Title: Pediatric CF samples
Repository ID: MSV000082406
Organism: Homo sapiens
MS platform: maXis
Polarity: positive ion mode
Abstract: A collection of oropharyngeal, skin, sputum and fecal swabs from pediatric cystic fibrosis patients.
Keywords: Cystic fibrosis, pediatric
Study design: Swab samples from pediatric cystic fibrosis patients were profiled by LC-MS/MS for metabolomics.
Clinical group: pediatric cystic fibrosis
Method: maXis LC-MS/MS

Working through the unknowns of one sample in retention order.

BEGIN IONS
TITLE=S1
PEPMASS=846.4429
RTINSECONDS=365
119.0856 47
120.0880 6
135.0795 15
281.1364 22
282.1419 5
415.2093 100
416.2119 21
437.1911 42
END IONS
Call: Ion formula probably C48H64NO12+. This ion alone may not settle the call. (p = 0.59).
Assigned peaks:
  415.2093 = C24H31O6+
  281.1364 = C15H21O5+
  135.0795 = C9H11O+
  119.0856 = C9H11+

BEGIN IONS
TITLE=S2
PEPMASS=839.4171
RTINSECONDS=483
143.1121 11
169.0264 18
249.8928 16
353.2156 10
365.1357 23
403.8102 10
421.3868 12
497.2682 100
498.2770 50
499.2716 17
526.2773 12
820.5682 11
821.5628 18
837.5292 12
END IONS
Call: Ion formula probably C44H64NaO14+. (p = 0.60).
Assigned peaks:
  526.2773 = C27H42O10+•
  497.2682 = C24H42NaO9+
  353.2156 = C16H33O8+
  169.0264 = C9H6NaO2+

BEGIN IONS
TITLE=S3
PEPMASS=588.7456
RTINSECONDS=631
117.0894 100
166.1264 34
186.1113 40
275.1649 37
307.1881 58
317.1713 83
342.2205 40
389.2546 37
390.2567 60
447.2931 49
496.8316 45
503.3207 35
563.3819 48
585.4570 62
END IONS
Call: No formula scored well. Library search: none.

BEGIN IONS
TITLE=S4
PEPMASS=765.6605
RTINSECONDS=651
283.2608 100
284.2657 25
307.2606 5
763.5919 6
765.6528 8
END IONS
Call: Ion formula probably C43H90NO9+. What was isolated is the M+1 isotope of that ion. (p = 0.59)

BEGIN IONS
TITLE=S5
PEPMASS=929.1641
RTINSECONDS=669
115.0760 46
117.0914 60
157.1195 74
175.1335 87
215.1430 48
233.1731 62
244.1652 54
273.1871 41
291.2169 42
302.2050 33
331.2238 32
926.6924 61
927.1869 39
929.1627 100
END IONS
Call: Fragments with one fitting formula: 117.0914 C6H13O2+. No formula scored well. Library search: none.

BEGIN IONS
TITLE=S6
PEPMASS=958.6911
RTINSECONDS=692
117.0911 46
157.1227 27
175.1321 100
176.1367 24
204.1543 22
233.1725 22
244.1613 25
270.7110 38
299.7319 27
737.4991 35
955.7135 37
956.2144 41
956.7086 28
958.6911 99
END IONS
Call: Fragments with one fitting formula: 117.0911 C6H13O2+. No formula scored well. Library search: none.

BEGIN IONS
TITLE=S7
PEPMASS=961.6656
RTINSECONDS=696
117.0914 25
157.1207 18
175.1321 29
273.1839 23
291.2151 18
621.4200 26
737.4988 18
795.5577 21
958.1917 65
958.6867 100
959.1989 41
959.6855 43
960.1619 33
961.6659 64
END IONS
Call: Fragments with one fitting formula: 117.0914 C6H13O2+. No formula scored well. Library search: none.

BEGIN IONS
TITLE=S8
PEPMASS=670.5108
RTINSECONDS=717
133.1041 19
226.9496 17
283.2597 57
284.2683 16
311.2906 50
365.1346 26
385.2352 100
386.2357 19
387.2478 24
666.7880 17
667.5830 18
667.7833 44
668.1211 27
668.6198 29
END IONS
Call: Ion formula probably C42H69O6+. What was isolated is the M+1 isotope of that ion.

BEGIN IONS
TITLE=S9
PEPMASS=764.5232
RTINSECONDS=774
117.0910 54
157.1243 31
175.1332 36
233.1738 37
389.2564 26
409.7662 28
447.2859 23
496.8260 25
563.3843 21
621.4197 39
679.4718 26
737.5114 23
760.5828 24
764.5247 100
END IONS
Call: Precursor loses HCN to 737.5114. Fragments with one fitting formula: 117.0910 C6H13O2+. No formula scored well. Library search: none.
